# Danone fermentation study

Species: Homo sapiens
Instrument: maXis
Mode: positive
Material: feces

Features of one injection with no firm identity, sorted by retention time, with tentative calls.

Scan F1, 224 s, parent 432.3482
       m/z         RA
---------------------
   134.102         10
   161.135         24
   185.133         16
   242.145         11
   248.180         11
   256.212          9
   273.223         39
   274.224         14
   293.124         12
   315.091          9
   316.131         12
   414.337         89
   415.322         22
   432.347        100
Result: Peaks explained: 415.322 C27H43O3+, 414.337 C27H44NO2+, 185.133 C14H17+. The ion is C27H46NO3+.

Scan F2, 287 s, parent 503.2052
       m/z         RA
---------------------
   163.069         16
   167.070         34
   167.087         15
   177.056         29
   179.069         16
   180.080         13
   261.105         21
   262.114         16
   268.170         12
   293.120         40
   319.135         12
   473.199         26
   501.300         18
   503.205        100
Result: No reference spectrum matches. No formula scored well.

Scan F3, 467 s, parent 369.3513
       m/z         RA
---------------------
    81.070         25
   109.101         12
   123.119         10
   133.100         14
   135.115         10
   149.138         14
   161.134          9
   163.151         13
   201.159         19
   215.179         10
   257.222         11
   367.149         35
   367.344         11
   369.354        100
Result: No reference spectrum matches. No formula scored well. Fragments with one fitting formula: 81.070 C6H9+.

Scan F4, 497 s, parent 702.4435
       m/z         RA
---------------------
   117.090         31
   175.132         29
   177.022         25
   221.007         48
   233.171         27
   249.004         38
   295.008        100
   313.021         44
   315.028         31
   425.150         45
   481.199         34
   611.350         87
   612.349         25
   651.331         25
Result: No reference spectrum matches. No formula scored well.

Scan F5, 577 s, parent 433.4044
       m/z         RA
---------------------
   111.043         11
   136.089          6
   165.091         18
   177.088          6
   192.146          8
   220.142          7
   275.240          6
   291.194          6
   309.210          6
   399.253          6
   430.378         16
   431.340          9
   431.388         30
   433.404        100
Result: Ion formula probably C29H53O2+.

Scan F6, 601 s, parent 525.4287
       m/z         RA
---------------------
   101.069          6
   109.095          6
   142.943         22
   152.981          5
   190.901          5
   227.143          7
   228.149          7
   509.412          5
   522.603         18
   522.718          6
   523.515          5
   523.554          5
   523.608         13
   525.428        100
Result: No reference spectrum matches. No formula scored well.

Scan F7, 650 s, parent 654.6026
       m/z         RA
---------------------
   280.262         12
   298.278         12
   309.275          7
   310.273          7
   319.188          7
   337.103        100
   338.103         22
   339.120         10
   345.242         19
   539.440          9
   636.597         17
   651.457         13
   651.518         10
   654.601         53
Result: Ion formula probably C40H80NO5+.
